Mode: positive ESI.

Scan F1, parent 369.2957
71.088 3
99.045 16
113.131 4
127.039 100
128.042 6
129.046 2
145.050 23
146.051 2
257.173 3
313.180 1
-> Main product ions: 145.050 C6H9O4+, 127.039 C6H7O3+, 99.045 C5H7O2+. C22H41O4+; most likely C22H40O4 as [M+H]+. No structure assigned. Retention 12.7 min.

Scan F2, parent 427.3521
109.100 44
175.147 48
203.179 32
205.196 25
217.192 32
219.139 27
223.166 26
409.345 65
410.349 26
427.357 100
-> C29H47O2+; most likely C29H46O2 as [M+H]+. No structure assigned. Retention 12.8 min.

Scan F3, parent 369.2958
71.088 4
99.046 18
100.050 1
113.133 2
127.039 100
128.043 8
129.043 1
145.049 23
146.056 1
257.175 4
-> C22H41O4+; most likely C22H40O4 as [M+H]+. No structure assigned. Retention 12.6 min.

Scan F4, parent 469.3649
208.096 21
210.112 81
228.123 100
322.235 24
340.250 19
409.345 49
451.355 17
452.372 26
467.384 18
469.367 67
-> Losses from the precursor: H2O to 451.355, C2H4O2 to 409.345. Ion formula probably C31H49O3+. A better scan would help confirm this. Some main peaks are unassigned, so the spectrum may be mixed. Retention 12.7 min.

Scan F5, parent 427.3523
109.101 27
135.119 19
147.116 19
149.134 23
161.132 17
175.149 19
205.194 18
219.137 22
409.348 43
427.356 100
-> C29H47O2+; most likely C29H46O2 as [M+H]+. No structure assigned. A better scan would help confirm this. Retention 12.8 min.

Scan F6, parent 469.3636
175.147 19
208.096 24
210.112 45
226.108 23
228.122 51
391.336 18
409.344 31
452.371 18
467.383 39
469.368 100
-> Losses from the precursor: C2H4O2 to 409.344. Ion formula probably C31H49O3+. A better scan would help confirm this. Retention 12.7 min.

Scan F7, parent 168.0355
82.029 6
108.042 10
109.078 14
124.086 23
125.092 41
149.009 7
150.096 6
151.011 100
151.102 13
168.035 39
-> Fragment formulas: 151.011 C4H4N2NaO3+, 82.029 C4H4NO+. Ion formula probably C4H7N3NaO3+. Retention 13.0 min.

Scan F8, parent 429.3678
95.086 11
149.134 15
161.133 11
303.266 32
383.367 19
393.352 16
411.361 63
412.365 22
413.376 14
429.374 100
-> Composition C29H49O2+; not identified further. A better scan would help confirm this. Retention 12.9 min.

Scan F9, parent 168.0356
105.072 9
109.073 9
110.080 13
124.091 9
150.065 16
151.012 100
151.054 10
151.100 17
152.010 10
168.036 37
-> Unknown. Retention 12.7 min.

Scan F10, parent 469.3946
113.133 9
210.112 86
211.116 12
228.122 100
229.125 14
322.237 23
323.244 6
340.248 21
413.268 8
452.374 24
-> Ion formula probably C27H53N2O4+. A better scan would help confirm this. Retention 12.6 min.

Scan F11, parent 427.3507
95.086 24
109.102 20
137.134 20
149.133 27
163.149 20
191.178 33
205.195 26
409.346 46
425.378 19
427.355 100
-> By mass alone: 109.102 C8H13+, 95.086 C7H11+. Ranked ion formulas (unconfirmed): C24H47N2O4+ (score 0.27, explains 85%). Retention 12.8 min.

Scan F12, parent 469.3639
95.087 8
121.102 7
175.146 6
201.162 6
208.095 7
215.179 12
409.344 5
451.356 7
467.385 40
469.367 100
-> Losses from the precursor: H2O to 451.356, C2H4O2 to 409.344. Ion formula probably C31H49O3+. A better scan would help confirm this. Retention 12.7 min.

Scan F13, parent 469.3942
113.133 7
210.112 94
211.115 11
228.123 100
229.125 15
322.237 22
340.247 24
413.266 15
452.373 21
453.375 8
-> Ion formula probably C27H53N2O4+. A better scan would help confirm this. Retention 12.5 min.

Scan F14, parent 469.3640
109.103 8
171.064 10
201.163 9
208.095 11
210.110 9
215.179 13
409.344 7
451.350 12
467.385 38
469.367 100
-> Losses from the precursor: H2O to 451.350, C2H4O2 to 409.344. Ion formula probably C31H49O3+. A better scan would help confirm this. Retention 12.7 min.

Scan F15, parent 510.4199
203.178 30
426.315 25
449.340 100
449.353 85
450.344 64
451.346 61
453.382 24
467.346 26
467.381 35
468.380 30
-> Losses from the precursor: C3H9N to 451.346. Retention 12.7 min.

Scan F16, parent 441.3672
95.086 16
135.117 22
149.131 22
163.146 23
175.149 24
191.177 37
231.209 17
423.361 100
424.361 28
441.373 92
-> Composition C30H49O2+; not identified further. A better scan would help confirm this. Retention 13.0 min.

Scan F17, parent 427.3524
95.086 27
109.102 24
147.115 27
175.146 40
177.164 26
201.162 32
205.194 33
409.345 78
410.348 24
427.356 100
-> C29H47O2+; most likely C29H46O2 as [M+H]+. No structure assigned. A better scan would help confirm this. Retention 12.8 min.

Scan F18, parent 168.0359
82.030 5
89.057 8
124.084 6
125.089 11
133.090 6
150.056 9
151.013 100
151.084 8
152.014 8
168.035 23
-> Ranked ion formulas (unconfirmed): C4H7N3NaO3+ (score 0.10, explains 37%). Retention 12.8 min.

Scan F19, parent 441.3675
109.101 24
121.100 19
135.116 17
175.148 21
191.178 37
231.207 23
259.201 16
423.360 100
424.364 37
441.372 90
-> Composition C30H49O2+; not identified further. A better scan would help confirm this. Retention 13.0 min.

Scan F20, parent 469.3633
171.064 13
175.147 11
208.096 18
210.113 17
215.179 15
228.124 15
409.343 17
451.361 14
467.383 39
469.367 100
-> Losses from the precursor: C2H4O2 to 409.343. Ion formula probably C31H49O3+. A better scan would help confirm this. Retention 12.7 min.

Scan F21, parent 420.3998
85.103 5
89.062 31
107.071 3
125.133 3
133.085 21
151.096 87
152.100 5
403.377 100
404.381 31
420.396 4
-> C24H54NO4+; most likely C24H50O4 as [M+NH4]+. No structure assigned. A better scan would help confirm this. Retention 12.9 min.
Structure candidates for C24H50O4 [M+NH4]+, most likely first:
- 0.41 2-[2-(2-octadecoxyethoxy)ethoxy]ethanol, CCCCCCCCCCCCCCCCCCOCCOCCOCCO
- 0.59 other

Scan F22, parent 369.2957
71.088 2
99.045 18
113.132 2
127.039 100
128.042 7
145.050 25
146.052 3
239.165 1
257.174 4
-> C22H41O4+; most likely C22H40O4 as [M+H]+. No structure assigned. Retention 12.6 min.

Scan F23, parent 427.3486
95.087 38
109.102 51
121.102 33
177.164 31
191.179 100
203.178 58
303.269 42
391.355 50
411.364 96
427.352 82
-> Ion formula probably C24H47N2O4+. This ion alone may not settle the call. Retention 12.6 min.

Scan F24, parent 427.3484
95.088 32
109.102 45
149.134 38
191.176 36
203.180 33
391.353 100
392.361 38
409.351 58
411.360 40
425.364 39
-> Ion formula probably C24H47N2O4+. This ion alone may not settle the call. Retention 12.6 min.

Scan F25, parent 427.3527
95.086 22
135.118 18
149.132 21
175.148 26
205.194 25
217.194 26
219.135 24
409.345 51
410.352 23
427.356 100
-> Ion formula probably C29H47O2+. Retention 12.8 min.

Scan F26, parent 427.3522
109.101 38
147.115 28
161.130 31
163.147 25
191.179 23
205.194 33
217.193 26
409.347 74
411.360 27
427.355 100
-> Ion formula probably C29H47O2+. A better scan would help confirm this. Retention 12.8 min.
Structure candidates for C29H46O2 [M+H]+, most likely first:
- 0.13 CC(C)=CCCC(C)C1CCC2C3=C(CCC21C)C1(C)CCC(O)C(C)(C=O)C1CC3
- 0.05 CC1(C)CCC2(O)CCC3(C)C(=CCC4C5(C)CCC(=O)C(C)(C)C5CCC43C)C2C1
- 0.82 other

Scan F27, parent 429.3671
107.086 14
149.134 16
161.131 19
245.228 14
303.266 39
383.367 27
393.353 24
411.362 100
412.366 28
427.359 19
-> Composition C29H49O2+; not identified further. A better scan would help confirm this. Retention 12.9 min.

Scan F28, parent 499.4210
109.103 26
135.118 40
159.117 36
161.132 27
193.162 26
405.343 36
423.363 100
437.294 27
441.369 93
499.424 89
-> Ion formula probably C32H55N2O2+. This ion alone may not settle the call. Retention 13.0 min.

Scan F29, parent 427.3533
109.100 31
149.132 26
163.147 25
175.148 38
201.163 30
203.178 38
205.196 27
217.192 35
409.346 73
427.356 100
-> Fragments: 409.346 C29H45O+, 217.192 C16H25+, 205.196 C15H25+, 203.178 C15H23+, 201.163 C15H21+, 109.100 C8H13+. C29H47O2+; most likely C29H46O2 as [M+H]+. No structure assigned. Retention 12.8 min.

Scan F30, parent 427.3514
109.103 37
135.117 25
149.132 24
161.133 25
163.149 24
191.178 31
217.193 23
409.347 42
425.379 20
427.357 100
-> Ion formula probably C29H47O2+. A better scan would help confirm this. Retention 12.8 min.
Structure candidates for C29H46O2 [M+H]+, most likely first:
- 0.13 CC(C)=CCCC(C)C1CCC2C3=C(CCC21C)C1(C)CCC(O)C(C)(C=O)C1CC3
- 0.05 CC1(C)CCC2(O)CCC3(C)C(=CCC4C5(C)CCC(=O)C(C)(C)C5CCC43C)C2C1
- 0.82 other

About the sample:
Source given for the study: eudicotyledons
MS platform: Maxis II q-TOF
Preparation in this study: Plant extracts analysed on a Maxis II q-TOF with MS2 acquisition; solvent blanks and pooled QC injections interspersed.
Project: Various plant parts
Keywords: Euphorbia, LC-MS
